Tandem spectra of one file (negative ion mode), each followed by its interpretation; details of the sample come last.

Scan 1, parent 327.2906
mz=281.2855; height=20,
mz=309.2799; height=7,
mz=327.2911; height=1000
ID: Composition C20H39O3-; not identified further. Class: Fatty Acyls. Confidence 1.00.
Peak formulas, by exact mass: m/z 281.2855 C19H37O- (loss of CH2O2) | m/z 309.2799 C20H37O2- (loss of H2O) | m/z 327.2911 C20H39O3- precursor

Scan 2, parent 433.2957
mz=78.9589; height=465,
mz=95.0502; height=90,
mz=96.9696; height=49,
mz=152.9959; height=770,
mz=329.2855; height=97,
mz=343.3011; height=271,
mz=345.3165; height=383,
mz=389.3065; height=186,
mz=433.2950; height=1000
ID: Precursor loses CO2 to 389.3065. Small ions: 95.0502 C6H7O-.

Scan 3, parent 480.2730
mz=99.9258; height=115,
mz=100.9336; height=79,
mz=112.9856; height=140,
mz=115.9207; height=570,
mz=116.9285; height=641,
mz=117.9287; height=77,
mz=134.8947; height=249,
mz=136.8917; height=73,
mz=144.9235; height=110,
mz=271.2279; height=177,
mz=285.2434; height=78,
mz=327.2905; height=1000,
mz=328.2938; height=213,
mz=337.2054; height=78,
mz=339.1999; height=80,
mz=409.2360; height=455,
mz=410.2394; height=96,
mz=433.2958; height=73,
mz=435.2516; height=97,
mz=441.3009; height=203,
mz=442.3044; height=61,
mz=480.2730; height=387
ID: Composition C22H43NO8P-; not identified further. A better scan would help confirm this. Some main peaks are unassigned, so the spectrum may be mixed.
